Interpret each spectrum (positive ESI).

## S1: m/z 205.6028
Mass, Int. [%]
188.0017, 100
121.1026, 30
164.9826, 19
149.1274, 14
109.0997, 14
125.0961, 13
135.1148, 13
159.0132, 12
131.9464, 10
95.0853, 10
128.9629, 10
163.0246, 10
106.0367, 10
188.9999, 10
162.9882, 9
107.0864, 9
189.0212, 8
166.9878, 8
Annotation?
No formula scored well. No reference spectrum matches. Retention time: 6.5 min.

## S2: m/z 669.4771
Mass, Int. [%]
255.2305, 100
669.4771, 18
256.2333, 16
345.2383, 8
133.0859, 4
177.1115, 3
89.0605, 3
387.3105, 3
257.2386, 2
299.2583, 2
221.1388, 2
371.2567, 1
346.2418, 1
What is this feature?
Ion formula C34H69O12+; adduct and structure open. Class: Fatty Acyls. A better scan would help confirm this. Confidence 0.97. Retention time: 7.0 min.
Peak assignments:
- 133.0859 C6H13O3+
- 255.2305 C16H31O2+
- 669.4771 C34H69O12+ precursor

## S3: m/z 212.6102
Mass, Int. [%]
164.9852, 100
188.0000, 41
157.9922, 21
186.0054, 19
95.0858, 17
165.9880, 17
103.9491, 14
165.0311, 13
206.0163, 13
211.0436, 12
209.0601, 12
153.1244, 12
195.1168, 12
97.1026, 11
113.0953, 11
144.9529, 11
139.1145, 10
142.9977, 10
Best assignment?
No formula scored well. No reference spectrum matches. Retention time: 6.7 min.

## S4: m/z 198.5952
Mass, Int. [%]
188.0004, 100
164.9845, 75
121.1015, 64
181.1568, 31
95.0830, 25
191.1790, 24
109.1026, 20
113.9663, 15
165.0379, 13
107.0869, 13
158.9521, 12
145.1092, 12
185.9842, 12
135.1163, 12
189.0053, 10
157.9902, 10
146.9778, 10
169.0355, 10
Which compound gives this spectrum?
No formula scored well. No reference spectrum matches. Retention time: 6.1 min.

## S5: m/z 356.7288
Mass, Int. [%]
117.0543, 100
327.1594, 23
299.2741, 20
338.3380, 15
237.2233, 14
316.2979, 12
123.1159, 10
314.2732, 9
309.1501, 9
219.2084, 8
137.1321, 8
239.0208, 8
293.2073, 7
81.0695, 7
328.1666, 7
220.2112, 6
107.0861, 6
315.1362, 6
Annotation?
Small ions: 137.1321 C10H17+, 117.0543 C5H9O3+, 107.0861 C8H11+, 81.0695 C6H9+. No formula scored well. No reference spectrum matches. Retention time: 6.8 min.

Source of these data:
Organism or sample type: Homo sapiens
Mass spectrometer: maXis
Study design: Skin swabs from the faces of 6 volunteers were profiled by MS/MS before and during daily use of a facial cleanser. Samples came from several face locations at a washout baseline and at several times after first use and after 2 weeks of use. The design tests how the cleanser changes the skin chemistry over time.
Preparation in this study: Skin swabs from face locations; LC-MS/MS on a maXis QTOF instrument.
Run details: material: facial skin swab; time: day 14, 88 hours after use; treatment: Colgate facial cleanser
Dataset: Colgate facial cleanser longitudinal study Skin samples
